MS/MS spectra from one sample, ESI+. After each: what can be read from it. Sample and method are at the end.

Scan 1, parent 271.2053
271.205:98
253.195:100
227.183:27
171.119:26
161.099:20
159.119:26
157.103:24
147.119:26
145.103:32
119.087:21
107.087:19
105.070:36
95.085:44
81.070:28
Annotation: Composition C19H27O+; not identified further. A better scan would help confirm this. tR 193 s.

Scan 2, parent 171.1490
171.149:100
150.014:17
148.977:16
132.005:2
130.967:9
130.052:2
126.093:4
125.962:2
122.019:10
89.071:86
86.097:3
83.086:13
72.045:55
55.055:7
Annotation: Tentatively 3-Cyclohexyl-1,1-dimethylurea, CN(C)C(=O)NC1CCCCC1 (C9H18N2O, [M+H]+). tR 193 s.
Annotated peaks: 171.149 = precursor; 89.071 = C3H9N2O+ (C6H10 lost); 83.086 = C6H11+ (C3H8N2O lost); 72.045 = C3H6NO+ (C6H13N lost); 55.055 = C4H7+
Structure candidates for C9H18N2O [M+H]+, most likely first: 3-Cyclohexyl-1,1-dimethylurea, CN(C)C(=O)NC1CCCCC1 62%; something else 38%

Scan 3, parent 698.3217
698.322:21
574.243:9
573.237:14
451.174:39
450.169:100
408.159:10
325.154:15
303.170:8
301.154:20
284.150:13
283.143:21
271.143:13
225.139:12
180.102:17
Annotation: Ion C35H48N5O8S+, likely [M+H]+ of C35H47N5O8S; structure open. Class: Tetrapyrroles and derivatives. tR 193 s.
Annotated peaks: 698.322 = precursor; 574.243 = C33H36NO8+; 573.237 = C28H37N4O7S+; 450.169 = C21H28N3O6S+; 408.159 = C19H26N3O5S+; 303.170 = C17H23N2O3+; 180.102 = C10H14NO2+

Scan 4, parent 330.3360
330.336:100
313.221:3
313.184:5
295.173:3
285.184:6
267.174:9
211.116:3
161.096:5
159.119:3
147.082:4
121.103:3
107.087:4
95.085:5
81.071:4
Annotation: Small ions: 95.085 C7H11+, 81.071 C6H9+. No confident formula. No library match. tR 194 s.

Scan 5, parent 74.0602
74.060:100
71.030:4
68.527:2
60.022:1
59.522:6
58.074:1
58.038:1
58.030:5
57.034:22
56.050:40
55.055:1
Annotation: Ion C3H8NO+, likely [M+H]+ of C3H7NO; structure open. tR 194 s.
Annotated peaks: 74.060 = precursor; 58.030 = C2H4NO+ (CH4 lost); 57.034 = C3H5O+ (NH3 lost); 56.050 = C3H6N+ (H2O lost)
Structure candidates for C3H7NO [M+H]+, most likely first: Aminoacetone, CC(=O)CN 26%; Propanamide, CCC(N)=O 4%; 3-Aminopropanal, NCCC=O 3%; something else 67%

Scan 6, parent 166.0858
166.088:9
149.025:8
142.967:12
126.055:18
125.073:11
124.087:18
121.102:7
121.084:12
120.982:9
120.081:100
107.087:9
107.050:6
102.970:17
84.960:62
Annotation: Likely Phenylalanine, NC(Cc1ccccc1)C(=O)O or a close isomer (C9H11NO2, [M+H]+). tR 194 s.

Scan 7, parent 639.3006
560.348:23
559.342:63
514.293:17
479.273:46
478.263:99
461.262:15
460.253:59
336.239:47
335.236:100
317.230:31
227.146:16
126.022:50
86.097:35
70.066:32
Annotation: Neutral losses: SO3 to 559.342. Small ions: 86.097 C5H12N+, 70.066 C4H8N+. Often a marker: 86.097 (leucine or isoleucine immonium), 70.066 (proline immonium); isomers are possible. No confident formula. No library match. tR 195 s.

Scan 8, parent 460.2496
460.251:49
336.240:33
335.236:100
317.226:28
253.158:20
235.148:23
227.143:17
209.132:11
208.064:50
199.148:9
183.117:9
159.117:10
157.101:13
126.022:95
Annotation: Best ion formula, uncertain: C26H38NO4S+. tR 195 s.
Annotated peaks: 460.251 = precursor; 335.236 = C24H31O+; 317.226 = C24H29+; 253.158 = C18H21O+; 235.148 = C18H19+; 227.143 = C16H19O+; 209.132 = C16H17+; 208.064 = C7H14NO4S+; 199.148 = C15H19+; 183.117 = C14H15+; 159.117 = C12H15+; 157.101 = C12H13+; 126.022 = C2H8NO3S+

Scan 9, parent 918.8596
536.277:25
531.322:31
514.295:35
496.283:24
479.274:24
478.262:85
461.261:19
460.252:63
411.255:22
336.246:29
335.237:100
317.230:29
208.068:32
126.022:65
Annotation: No confident formula. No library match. tR 197 s.

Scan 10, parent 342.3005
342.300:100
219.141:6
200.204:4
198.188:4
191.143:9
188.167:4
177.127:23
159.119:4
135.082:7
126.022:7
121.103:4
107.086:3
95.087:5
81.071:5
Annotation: Composition C20H40NO3+; not identified further. A better scan would help confirm this. tR 197 s.

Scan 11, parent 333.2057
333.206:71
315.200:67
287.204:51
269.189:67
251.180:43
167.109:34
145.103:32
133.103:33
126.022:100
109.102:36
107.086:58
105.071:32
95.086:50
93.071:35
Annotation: Composition C20H29O4+; not identified further. A better scan would help confirm this. tR 198 s.

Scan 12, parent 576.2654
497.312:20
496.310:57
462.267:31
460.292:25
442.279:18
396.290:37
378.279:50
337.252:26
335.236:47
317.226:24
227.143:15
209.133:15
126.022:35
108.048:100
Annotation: Best ion formula, uncertain: C27H46NO8S2+. Class: Steroids and steroid derivatives. tR 199 s.
Annotated peaks: 496.310 = C27H46NO5S+ (SO3 lost); 462.267 = C26H40NO4S+; 396.290 = C26H38NO2+; 378.279 = C26H36NO+; 337.252 = C24H33O+; 335.236 = C24H31O+; 317.226 = C24H29+; 227.143 = C16H19O+; 209.133 = C16H17+; 126.022 = C2H8NO3S+; 108.048 = C3H10NOS+

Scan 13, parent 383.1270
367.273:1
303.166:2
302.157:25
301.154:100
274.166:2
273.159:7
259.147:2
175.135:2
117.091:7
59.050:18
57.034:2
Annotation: Small ions: 59.050 C3H7O+. Ranked ion formulas (unconfirmed): C17H23N2O6S+ (73% of fragment height). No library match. tR 199 s.

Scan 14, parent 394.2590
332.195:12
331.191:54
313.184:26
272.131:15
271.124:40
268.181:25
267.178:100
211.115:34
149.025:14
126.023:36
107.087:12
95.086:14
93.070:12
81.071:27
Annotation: Composition C22H36NO5+; not identified further. A better scan would help confirm this. Much of the strong signal is not assigned to this ion. tR 200 s.

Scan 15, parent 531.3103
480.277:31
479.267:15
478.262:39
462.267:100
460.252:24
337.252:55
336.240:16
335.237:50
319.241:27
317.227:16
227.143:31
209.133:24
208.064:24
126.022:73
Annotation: Ion C26H47N2O7S+, likely [M+NH4]+ of C26H43NO7S; structure open. Class: Steroids and steroid derivatives. A better scan would help confirm this. tR 201 s.
Annotated peaks: 478.262 = C26H40NO5S+ (2 H2O + NH3 lost); 460.252 = C26H38NO4S+ (H9NO3 lost); 227.143 = C16H19O+; 208.064 = C7H14NO4S+; 126.022 = C2H8NO3S+
Structure candidates for C26H43NO7S [M+NH4]+, most likely first: CC(CCC(=O)NCCS(=O)(=O)O)C1CCC2C3C(=O)C(O)C4CC(O)CCC4(C)C3CCC12C (in silico) 11%; 7-oxo-taurodeoxycholate, CC(CCC(=O)NCCS(=O)(=O)O)C1CCC2C3C(=O)CC4CC(O)CCC4(C)C3CC(O)C12C 11%; something else 78%

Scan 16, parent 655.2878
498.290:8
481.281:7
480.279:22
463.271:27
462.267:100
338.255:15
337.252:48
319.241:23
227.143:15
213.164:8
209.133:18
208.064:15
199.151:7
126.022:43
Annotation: Ion C28H51N2O11S2+, likely [M+NH4]+ of C28H47NO11S2; structure open. Class: Steroids and steroid derivatives. tR 202 s.
Annotated peaks: 227.143 = C16H19O+; 213.164 = C16H21+; 208.064 = C7H14NO4S+; 199.151 = C12H23S+; 126.022 = C2H8NO3S+

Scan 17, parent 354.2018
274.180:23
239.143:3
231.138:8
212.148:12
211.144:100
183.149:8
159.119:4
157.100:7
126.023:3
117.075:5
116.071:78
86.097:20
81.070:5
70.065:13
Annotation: Ion C17H28N3O5+, likely [M+H]+ of C17H27N3O5; structure open. tR 202 s.
Annotated peaks: 231.138 = C15H19O2+; 211.144 = C11H19N2O2+; 183.149 = C10H19N2O+; 157.100 = C12H13+; 116.071 = C5H10NO2+; 86.097 = C5H12N+; 81.070 = C6H9+; 70.065 = C4H8N+

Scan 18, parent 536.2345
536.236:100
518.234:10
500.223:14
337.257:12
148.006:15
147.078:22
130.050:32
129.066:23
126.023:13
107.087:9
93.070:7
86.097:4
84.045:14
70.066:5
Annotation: Small ions: 130.050 C5H8NO3+, 129.066 C5H9N2O2+, 93.070 C7H9+, 86.097 C5H12N+, 84.045 C4H6NO+, 70.066 C4H8N+. Often a marker: 84.045 (glutamate or glutamine fragment); isomers are possible. No confident formula. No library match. tR 204 s.

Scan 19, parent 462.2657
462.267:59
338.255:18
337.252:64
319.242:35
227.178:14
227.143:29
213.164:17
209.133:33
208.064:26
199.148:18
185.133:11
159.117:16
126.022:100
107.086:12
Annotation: Best ion formula, uncertain: C26H40NO4S+. Possibly formed in the source. tR 206 s.
Annotated peaks: 462.267 = precursor; 337.252 = C24H33O+; 319.242 = C24H31+; 227.178 = C17H23+; 227.143 = C16H19O+; 213.164 = C16H21+; 209.133 = C16H17+; 208.064 = C7H14NO4S+; 199.148 = C15H19+; 185.133 = C14H17+; 159.117 = C12H15+; 126.022 = C2H8NO3S+; 107.086 = C8H11+

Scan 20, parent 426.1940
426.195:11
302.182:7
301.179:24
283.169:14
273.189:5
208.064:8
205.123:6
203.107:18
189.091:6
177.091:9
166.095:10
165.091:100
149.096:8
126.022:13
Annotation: Ion C21H32NO6S+, likely [M+H]+ of C21H31NO6S; structure open. tR 206 s.
Annotated peaks: 426.195 = precursor; 301.179 = C19H25O3+; 283.169 = C19H23O2+; 273.189 = C15H29O2S+; 208.064 = C7H14NO4S+; 205.123 = C13H17O2+; 203.107 = C13H15O2+; 189.091 = C12H13O2+; 177.091 = C11H13O2+; 165.091 = C10H13O2+; 149.096 = C10H13O+; 126.022 = C2H8NO3S+

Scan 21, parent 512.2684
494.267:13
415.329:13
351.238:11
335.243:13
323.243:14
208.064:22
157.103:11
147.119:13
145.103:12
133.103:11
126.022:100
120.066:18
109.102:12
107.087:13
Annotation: Ion C26H42NO7S+, likely [M+H]+ of C26H41NO7S; structure open. Class: Steroids and steroid derivatives. tR 207 s.
Annotated peaks: 351.238 = C17H35O7+; 335.243 = C17H35O6+; 323.243 = C16H35O6+; 208.064 = C7H14NO4S+; 126.022 = C2H8NO3S+; 120.066 = C4H10NO3+

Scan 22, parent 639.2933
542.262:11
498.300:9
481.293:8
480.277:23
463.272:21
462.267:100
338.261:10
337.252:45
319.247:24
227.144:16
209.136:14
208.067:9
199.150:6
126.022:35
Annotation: Best ion formula, uncertain: C28H51N2O10S2+. tR 208 s.
Annotated peaks: 542.262 = C27H44NO6S2+ (CH7NO4 lost); 480.277 = C26H42NO5S+; 462.267 = C26H40NO4S+; 227.144 = C16H19O+; 209.136 = C13H21S+; 126.022 = C2H8NO3S+
Structure candidates for C28H50N2O10S2 [M+H]+, most likely first: CC(CCC(=O)NCCS(=O)(=O)O)C1CCC2C3C(O)CC4CC(OS(=O)(=O)OCCN)CCC4(C)C3CC(O)C12C (in silico) 10%; something else 90%

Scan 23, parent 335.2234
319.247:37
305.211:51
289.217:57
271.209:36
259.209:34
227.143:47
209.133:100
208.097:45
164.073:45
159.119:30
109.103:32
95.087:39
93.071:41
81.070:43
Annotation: Best ion formula, uncertain: C20H31O4+. A better scan would help confirm this. Much of the strong signal is not assigned to this ion. tR 209 s.

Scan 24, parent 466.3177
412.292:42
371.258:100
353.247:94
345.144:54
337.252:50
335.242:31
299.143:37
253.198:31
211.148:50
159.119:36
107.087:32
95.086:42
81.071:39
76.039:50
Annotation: [M+H]+ of C26H43NO6; a weak lead is glycohyocholic acid, CC(CCC(=O)NCC(=O)O)C1CCC2C3C(O)C(O)C4CC(O)CCC4(C)C3CCC12C or something close to it. Class: Steroids and steroid derivatives. A better scan would help confirm this. tR 209 s.
Annotated peaks: 371.258 = C24H35O3+ (C2H9NO3 lost); 353.247 = C24H33O2+; 337.252 = C24H33O+; 335.242 = C17H35O6+; 211.148 = C16H19+; 107.087 = C8H11+; 95.086 = C7H11+; 81.071 = C6H9+; 76.039 = C2H6NO2+

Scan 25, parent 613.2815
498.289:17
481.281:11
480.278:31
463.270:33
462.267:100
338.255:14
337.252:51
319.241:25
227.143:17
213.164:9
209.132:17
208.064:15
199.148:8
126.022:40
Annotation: [M+NH4]+ of C26H45NO10S2; a weak lead is 3-Sulfocholyltaurine, CC(CCC(=O)NCCS(=O)(=O)O)C1CCC2C3C(O)CC4CC(OS(=O)(=O)O)CCC4(C)C3CC(O)C12C or something close to it. Class: Steroids and steroid derivatives. tR 209 s.
Annotated peaks: 480.278 = C22H42NO10+; 227.143 = C16H19O+; 213.164 = C16H21+; 208.064 = C7H14NO4S+; 199.148 = C15H19+; 126.022 = C2H8NO3S+
Structure candidates for C26H45NO10S2 [M+NH4]+, most likely first: 3-Sulfocholyltaurine, CC(CCC(=O)NCCS(=O)(=O)O)C1CCC2C3C(O)CC4CC(OS(=O)(=O)O)CCC4(C)C3CC(O)C12C 28%; CC(CCC(=O)NCCS(=O)(=O)O)C1CCC2C3C(OS(=O)(=O)O)CC4CC(O)CCC4(C)C3CC(O)C12C 14%; CC(CCC(=O)NCCS(=O)(=O)O)C1CCC2C3C(O)CC4CC(O)CCC4(C)C3CC(OS(=O)(=O)O)C12C (in silico) 3%; something else 55%

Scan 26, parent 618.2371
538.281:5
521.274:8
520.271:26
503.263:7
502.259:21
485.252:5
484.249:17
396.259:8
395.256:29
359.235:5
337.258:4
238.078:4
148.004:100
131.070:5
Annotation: [M+Na]+ of C26H45NO10S2; a weak lead is 3-Sulfocholyltaurine, CC(CCC(=O)NCCS(=O)(=O)O)C1CCC2C3C(O)CC4CC(OS(=O)(=O)O)CCC4(C)C3CC(O)C12C or something close to it. tR 210 s.
Annotated peaks: 538.281 = C26H45NNaO7S+ (SO3 lost); 520.271 = C26H43NNaO6S+ (H2O4S lost); 148.004 = C2H7NNaO3S+; 131.070 = C6H11O3+
Structure candidates for C26H45NO10S2 [M+Na]+, most likely first: 3-Sulfocholyltaurine, CC(CCC(=O)NCCS(=O)(=O)O)C1CCC2C3C(O)CC4CC(OS(=O)(=O)O)CCC4(C)C3CC(O)C12C 14%; CC(CCC(=O)NCCS(=O)(=O)O)C1CCC2C3C(OS(=O)(=O)O)CC4CC(O)CCC4(C)C3CC(O)C12C 9%; CC(CCC(=O)NCCS(=O)(=O)O)C1CCC2C3C(OS(=O)(=O)O)C(O)C4CC(O)CCC4(C)C3CCC12C 7%; something else 70%

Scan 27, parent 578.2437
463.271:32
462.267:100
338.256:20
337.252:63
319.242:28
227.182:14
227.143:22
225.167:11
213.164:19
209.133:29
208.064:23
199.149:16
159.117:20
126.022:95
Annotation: [M+H-H2O]+ of C26H45NO10S2; a weak lead is 3-Sulfocholyltaurine, CC(CCC(=O)NCCS(=O)(=O)O)C1CCC2C3C(O)CC4CC(OS(=O)(=O)O)CCC4(C)C3CC(O)C12C or something close to it. Class: Steroids and steroid derivatives. tR 210 s.
Annotated peaks: 337.252 = C24H33O+; 319.242 = C24H31+; 227.182 = C14H27S+; 227.143 = C16H19O+; 225.167 = C14H25S+; 213.164 = C16H21+; 209.133 = C16H17+; 208.064 = C7H14NO4S+; 199.149 = C15H19+; 159.117 = C12H15+; 126.022 = C2H8NO3S+
Structure candidates, most likely first: 3-Sulfocholyltaurine, CC(CCC(=O)NCCS(=O)(=O)O)C1CCC2C3C(O)CC4CC(OS(=O)(=O)O)CCC4(C)C3CC(O)C12C as [M+H-H2O]+ 20%; CC(CCC(=O)NCCS(=O)(=O)O)C1CCC2C3C(OS(=O)(=O)O)CC4CC(O)CCC4(C)C3CC(O)C12C as [M+H-H2O]+ 7%; CC(CCC(=O)NCCS(=O)(=O)O)C1CCC2C3C(O)C=C4CC(OS(=O)(=O)O)CCC4(C)C3CCC12C as [M+H]+ 6%; something else 67%

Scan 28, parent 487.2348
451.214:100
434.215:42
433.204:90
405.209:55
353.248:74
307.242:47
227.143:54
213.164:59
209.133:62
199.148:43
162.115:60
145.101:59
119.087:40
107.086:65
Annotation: Neutral losses: 2 H2O to 451.214, 3 H2O to 433.204. Small ions: 145.101 C11H13+, 107.086 C8H11+. No confident formula. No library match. tR 210 s.

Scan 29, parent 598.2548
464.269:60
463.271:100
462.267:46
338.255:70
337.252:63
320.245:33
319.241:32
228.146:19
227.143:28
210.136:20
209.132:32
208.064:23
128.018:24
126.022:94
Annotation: No confident formula. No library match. tR 211 s.

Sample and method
Source: Mus musculus
Instrument: Q-Exactive
Preparation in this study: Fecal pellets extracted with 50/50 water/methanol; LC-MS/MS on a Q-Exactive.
Material: feces
Setting: On counter
Cage: 4
Extract: 50/50 water/methanol
Medium: high-fat diet
Treatment: room air control
Time: collection 14
Dose: 8 weeks
Genotype: LDLR knockout
Latitude and longitude as deposited: 32.84 N, 117.26 W
Data set: Mouse Fecal Metabolites
Keywords: Mouse, Fecal, Feces
